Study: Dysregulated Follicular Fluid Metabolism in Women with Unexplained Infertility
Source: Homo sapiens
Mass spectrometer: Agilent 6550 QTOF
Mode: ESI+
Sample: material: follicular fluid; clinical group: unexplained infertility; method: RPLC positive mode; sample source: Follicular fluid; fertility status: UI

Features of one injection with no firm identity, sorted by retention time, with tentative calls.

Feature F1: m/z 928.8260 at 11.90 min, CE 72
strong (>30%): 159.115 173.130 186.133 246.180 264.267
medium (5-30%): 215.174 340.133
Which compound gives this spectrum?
Ion formula C59H110NO6+; adduct and structure open. This scan alone may not settle the call. Some main peaks are unassigned, so the spectrum may be mixed.

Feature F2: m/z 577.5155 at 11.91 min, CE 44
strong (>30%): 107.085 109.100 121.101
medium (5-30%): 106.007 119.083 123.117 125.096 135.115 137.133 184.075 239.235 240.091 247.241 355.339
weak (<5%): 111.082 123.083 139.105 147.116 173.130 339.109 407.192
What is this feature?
Tentative composition C37H69O4+.
Fragment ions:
247.241 C18H31+
239.235 C16H31O+
147.116 C11H15+
125.096 C8H13O+
121.101 C9H13+
109.100 C8H13+
107.085 C8H11+

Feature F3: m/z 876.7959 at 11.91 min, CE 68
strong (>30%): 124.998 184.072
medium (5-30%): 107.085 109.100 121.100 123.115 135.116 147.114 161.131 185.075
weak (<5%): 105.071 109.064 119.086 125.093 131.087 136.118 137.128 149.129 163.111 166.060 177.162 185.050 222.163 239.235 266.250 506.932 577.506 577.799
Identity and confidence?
Fragments with one fitting formula: 161.131 C12H17+, 135.116 C10H15+, 109.100 C8H13+, 107.085 C8H11+.

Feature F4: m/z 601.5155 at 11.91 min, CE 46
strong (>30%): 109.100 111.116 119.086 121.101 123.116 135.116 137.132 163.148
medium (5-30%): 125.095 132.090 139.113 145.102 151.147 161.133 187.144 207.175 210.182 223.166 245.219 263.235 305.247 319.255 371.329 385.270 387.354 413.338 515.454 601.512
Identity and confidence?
Tentative composition C39H69O4+.
Fragment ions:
601.512 precursor
413.338 C28H45O2+
371.329 C26H43O+
305.247 C20H33O2+
263.235 C18H31O+
163.148 C12H19+
151.147 C11H19+
137.132 C10H17+
135.116 C10H15+
125.095 C8H13O+
123.116 C9H15+
121.101 C9H13+
119.086 C9H11+
111.116 C8H15+
109.100 C8H13+

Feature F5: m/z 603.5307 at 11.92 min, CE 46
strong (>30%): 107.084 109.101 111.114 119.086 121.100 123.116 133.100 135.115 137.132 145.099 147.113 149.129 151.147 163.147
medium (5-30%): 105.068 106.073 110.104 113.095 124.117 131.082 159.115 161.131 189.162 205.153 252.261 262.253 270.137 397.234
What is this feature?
Tentative composition C39H71O4+.
Fragment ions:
189.162 C14H21+
163.147 C12H19+
161.131 C12H17+
151.147 C11H19+
137.132 C10H17+
135.115 C10H15+
133.100 C10H13+
123.116 C9H15+
121.100 C9H13+
119.086 C9H11+
113.095 C7H13O+
109.101 C8H13+
107.084 C8H11+
105.068 C8H9+

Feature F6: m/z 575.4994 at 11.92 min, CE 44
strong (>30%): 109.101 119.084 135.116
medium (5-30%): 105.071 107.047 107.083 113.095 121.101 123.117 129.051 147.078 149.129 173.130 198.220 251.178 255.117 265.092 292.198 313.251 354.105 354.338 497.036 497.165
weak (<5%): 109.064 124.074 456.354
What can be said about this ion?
Tentative composition C37H67O4+. This scan alone may not settle the call.
Fragment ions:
313.251 C22H33O+
251.178 C19H23+
135.116 C10H15+
121.101 C9H13+
119.084 C9H11+
113.095 C7H13O+
109.101 C8H13+
109.064 C7H9O+

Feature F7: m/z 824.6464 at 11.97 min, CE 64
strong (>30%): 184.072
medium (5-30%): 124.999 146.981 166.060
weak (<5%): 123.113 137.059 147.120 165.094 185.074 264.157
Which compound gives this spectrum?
Likely the lipid PC O-40:4 (C48H90NO7P, [M+H]+).
Fragment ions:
184.072 C5H15NO4P+
137.059 C8H9O2+
124.999 C2H6O4P+

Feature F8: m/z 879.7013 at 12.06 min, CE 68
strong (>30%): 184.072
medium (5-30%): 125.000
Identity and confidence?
Tentatively the lipid PC O-44:5 (C52H96NO7P, [M+H]+). What was isolated is the M+1 isotope of that ion.

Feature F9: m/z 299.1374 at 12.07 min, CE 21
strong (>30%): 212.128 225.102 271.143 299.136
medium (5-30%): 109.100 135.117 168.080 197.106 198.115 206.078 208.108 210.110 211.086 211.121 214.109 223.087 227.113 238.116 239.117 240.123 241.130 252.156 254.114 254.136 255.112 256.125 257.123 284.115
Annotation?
Tentative composition C17H19N2O3+.

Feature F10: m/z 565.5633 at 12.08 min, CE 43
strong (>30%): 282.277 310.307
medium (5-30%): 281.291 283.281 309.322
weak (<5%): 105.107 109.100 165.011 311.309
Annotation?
Tentative composition C36H73N2O2+. The call may need more than this one scan.
Structure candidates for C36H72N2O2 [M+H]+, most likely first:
N-[2-(hexadecanoylamino)ethyl]octadecanamide, CCCCCCCCCCCCCCCCCC(=O)NCCNC(=O)CCCCCCCCCCCCCCC 11%
CCCCCCCCCCCCCCCC(=O)NCCN(CC)C(=O)CCCCCCCCCCCCCCC (in silico) 5%
not listed 84%
Fragment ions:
310.307 C20H40NO+
282.277 C18H36NO+

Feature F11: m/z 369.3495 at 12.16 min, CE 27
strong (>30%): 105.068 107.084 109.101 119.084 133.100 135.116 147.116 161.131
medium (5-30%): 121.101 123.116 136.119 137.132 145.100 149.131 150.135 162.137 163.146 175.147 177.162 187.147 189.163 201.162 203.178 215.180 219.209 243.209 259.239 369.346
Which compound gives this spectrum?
[M+H-2H2O]+ of C27H48O2; a weak lead is 5beta-cholestane-3alpha,7alpha-diol, CC(C)CCCC(C)C1CCC2C3C(O)CC4CC(O)CCC4(C)C3CCC12C or something close to it.
Structure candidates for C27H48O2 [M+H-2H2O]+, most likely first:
5-beta-cholestan-3-beta,6-beta-diol, CC(C)CCCC(C)C1CCC2C3CC(O)C4CC(O)CCC4(C)C3CCC12C 13%
CC(C)CCCC(C)C1CCC2C3CCC4CC(O)CC(O)C4(C)C3CCC12C 6%
5beta-cholestane-3alpha,7alpha-diol, CC(C)CCCC(C)C1CCC2C3C(O)CC4CC(O)CCC4(C)C3CCC12C 5%
5alpha-Hydroxycholesterol, CC(C)CCCC(C)C1CCC2C3CCC4(O)CC(O)CCC4(C)C3CCC12C 5%
not listed 71%
Fragment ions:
369.346 precursor
243.209 C18H27+
219.209 C16H27+
203.178 C15H23+
201.162 C15H21+
189.163 C14H21+
187.147 C14H19+
177.162 C13H21+
175.147 C13H19+
161.131 C12H17+
149.131 C11H17+
147.116 C11H15+
145.100 C11H13+
137.132 C10H17+
135.116 C10H15+
133.100 C10H13+
123.116 C9H15+
121.101 C9H13+
119.084 C9H11+
109.101 C8H13+
107.084 C8H11+
105.068 C8H9+

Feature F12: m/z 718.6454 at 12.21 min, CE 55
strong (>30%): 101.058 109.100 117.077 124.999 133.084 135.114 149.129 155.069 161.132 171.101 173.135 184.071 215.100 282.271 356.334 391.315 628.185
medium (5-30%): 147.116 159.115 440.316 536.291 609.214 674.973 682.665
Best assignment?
Fragments with one fitting formula: 171.101 C9H15O3+, 161.132 C12H17+, 147.116 C11H15+, 109.100 C8H13+.

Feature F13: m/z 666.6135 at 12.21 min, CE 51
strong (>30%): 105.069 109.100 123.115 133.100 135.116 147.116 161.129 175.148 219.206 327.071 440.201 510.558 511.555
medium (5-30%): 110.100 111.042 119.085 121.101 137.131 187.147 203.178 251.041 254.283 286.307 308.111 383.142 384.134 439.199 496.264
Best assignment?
Tentative composition C45H80NO2+.
Fragment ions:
510.558 C34H72NO+
286.307 C18H40NO+
254.283 C17H36N+
203.178 C15H23+
187.147 C14H19+
175.148 C13H19+
147.116 C11H15+
135.116 C10H15+
133.100 C10H13+
121.101 C9H13+
119.085 C9H11+
109.100 C8H13+
105.069 C8H9+

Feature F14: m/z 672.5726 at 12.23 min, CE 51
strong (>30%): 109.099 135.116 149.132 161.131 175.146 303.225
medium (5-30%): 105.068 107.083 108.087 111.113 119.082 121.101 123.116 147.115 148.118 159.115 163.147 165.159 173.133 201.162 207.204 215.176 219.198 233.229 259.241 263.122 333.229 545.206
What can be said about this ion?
Tentative composition C39H78NO7+.
Fragment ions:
333.229 C20H31NO3+•
259.241 C19H31+
201.162 C15H21+
175.146 C13H19+
163.147 C12H19+
161.131 C12H17+
159.115 C12H15+
149.132 C11H17+
147.115 C11H15+
135.116 C10H15+
123.116 C9H15+
121.101 C9H13+

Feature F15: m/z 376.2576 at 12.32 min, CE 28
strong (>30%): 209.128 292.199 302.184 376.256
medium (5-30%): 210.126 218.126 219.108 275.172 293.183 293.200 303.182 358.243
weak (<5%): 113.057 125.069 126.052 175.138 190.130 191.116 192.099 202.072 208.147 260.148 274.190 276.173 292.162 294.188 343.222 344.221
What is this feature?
[M+H]+ of C21H33N3O3; best candidate, uncertain: CC(C)(C)C(=O)Nc1cc(NC(=O)C(C)(C)C)cc(NC(=O)C(C)(C)C)c1. Likely class: Benzene and substituted derivatives.
Structure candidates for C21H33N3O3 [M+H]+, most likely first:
CC(C)(C)C(=O)Nc1cc(NC(=O)C(C)(C)C)cc(NC(=O)C(C)(C)C)c1 51%
not listed 49%
Fragment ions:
376.256 precursor
303.182 C18H25NO3+•
302.184 C17H24N3O2+
293.183 C16H25N2O3+
292.199 C16H26N3O2+
274.190 C16H24N3O+
218.126 C12H16N3O+

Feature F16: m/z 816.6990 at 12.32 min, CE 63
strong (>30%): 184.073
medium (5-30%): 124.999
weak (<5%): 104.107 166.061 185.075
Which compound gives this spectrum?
Likely the lipid SM 42:1;O2 (C47H95N2O6P, [M+H]+). What was isolated is the M+1 isotope of that ion.

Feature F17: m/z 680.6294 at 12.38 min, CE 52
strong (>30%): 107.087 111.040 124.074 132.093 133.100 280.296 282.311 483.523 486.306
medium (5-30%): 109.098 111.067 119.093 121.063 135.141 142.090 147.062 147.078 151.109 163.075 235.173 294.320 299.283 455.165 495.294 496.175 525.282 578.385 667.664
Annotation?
Tentative composition C46H82NO2+. This scan alone may not settle the call. Some main peaks are unassigned, so the spectrum may be mixed.

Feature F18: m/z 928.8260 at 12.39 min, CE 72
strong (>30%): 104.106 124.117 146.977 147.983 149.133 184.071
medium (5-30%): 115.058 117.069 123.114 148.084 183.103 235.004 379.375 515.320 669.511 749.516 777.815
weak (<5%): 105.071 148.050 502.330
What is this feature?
Fragments with one fitting formula: 117.069 C9H9+, 104.106 C5H14NO+. Commonly read as 104.106 (choline), though other structures fit.

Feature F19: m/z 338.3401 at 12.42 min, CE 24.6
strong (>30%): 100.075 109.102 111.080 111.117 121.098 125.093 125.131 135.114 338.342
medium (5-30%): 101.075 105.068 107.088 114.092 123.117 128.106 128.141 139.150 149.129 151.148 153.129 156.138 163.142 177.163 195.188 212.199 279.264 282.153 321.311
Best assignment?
Ion formula C22H44NO+; adduct and structure open. This scan alone may not settle the call.
